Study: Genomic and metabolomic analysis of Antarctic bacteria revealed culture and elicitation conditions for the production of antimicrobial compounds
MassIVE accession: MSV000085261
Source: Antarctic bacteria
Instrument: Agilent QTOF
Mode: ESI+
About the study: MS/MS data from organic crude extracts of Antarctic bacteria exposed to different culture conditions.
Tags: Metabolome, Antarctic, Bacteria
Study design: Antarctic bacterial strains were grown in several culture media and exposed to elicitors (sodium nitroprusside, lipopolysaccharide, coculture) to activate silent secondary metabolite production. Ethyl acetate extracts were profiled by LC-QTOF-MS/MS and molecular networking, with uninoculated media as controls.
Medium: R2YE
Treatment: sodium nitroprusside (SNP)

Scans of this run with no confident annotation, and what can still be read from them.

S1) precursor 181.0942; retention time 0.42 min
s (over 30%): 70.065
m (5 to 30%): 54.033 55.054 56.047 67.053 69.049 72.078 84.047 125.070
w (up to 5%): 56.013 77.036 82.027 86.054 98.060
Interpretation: By mass alone: 70.065 C4H8N+, 55.054 C4H7+, 54.033 C3H4N+. Commonly read as 70.065 (proline immonium), though other structures fit.

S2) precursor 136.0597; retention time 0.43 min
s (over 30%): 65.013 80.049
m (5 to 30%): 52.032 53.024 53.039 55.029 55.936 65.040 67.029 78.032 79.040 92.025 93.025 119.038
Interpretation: Best ion formula, uncertain: C4H10NO4+. This scan alone may not settle the call. Some main peaks are unassigned, so the spectrum may be mixed.

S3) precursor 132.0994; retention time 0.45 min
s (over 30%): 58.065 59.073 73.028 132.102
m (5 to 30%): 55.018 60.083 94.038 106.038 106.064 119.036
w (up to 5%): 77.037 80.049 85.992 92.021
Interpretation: By mass alone: 58.065 C3H8N+.

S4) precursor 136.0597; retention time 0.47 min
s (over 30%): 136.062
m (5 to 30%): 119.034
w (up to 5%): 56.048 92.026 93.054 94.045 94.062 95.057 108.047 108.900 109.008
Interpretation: Mass differences fit NH3 to 119.034, HNCO to 93.054. By mass alone: 93.054 C3H9O3+, 56.048 C3H6N+.

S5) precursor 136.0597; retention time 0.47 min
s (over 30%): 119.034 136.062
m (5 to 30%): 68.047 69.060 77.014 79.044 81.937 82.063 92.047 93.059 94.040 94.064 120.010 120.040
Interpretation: Mass differences fit NH3 to 119.034. Ranked ion formulas (unconfirmed): C4H10NO4+ 0.35.

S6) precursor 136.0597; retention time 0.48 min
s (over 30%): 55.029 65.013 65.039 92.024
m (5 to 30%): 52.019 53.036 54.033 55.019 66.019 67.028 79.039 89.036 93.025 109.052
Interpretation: Best ion formula, uncertain: C4H10NO4+. This scan alone may not settle the call. Some main peaks are unassigned, so the spectrum may be mixed.

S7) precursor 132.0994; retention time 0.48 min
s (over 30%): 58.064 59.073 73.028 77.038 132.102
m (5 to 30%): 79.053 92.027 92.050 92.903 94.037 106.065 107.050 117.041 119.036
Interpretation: By mass alone: 58.064 C3H8N+.

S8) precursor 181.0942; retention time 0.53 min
s (over 30%): 70.066 [C4H8N+]
m (5 to 30%): 56.048 [C3H6N+] 71.067 125.072 [C6H9N2O+ (loss of C3H4O)]
w (up to 5%): 55.052 55.933 57.069 67.053 [C5H7+] 80.049 [C5H6N+] 84.047 85.012 97.077 98.062 99.092
Interpretation: Best ion formula, uncertain: C9H13N2O2+. Confidence 0.66.

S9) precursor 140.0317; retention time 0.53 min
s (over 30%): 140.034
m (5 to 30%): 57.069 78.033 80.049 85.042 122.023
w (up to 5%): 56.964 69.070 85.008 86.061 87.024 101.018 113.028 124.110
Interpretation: No annotation.

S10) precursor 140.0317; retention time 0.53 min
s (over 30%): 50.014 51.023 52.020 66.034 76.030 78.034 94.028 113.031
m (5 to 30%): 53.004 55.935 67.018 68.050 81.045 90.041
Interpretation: By mass alone: 68.050 C4H6N+.

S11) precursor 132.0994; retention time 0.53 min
s (over 30%): 58.066 [C3H8N+ (loss of C3H6O2)]
m (5 to 30%): 51.023 [C4H3+ (loss of C2H11NO2)] 52.030 53.039 [C4H5+ (loss of C2H9NO2)] 55.019 55.029 59.073 65.040 77.038
w (up to 5%): 81.032 87.025 89.037 92.034 104.049
Interpretation: Likely formula C6H13NO2 ([M+H]+, ion C6H14NO2+). Confidence 0.85.
Structure candidates for C6H13NO2 [M+H]+, most likely first: Alanine betaine, CC(C(=O)[O-])[N+](C)(C)C (0.10) | not listed (0.90)

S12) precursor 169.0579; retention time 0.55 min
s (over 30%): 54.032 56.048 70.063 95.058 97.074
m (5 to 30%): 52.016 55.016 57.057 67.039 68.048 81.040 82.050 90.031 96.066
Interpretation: Mass differences fit C2H2O3 to 95.058. By mass alone: 70.063 C4H8N+, 56.048 C3H6N+, 54.032 C3H4N+. Commonly read as 70.063 (proline immonium), though other structures fit.

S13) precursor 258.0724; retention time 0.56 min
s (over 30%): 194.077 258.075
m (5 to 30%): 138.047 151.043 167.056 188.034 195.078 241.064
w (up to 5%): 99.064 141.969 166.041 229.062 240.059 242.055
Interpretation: Best ion formula, uncertain: C12H13NNaO4+. Another ion of the same compound would help confirm this.

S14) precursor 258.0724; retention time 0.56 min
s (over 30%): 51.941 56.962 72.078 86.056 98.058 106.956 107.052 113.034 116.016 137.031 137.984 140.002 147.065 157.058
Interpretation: Best ion formula, uncertain: C12H13NNaO4+. Another ion of the same compound would help confirm this. Some main peaks are unassigned, so the spectrum may be mixed.

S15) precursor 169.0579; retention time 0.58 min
s (over 30%): 125.071 [C6H9N2O+ (loss of CO2)]
m (5 to 30%): 70.063 [C4H8N+ (loss of C3HNO3)] 97.075 [C5H9N2+ (loss of C2O3)] 106.061 126.034 126.088 151.046 169.060 [C7H9N2O3+ (precursor)]
w (up to 5%): 84.044 109.076 124.963 139.048 152.047
Interpretation: Likely formula C7H8N2O3 ([M+H]+, ion C7H9N2O3+). Confidence 0.88.
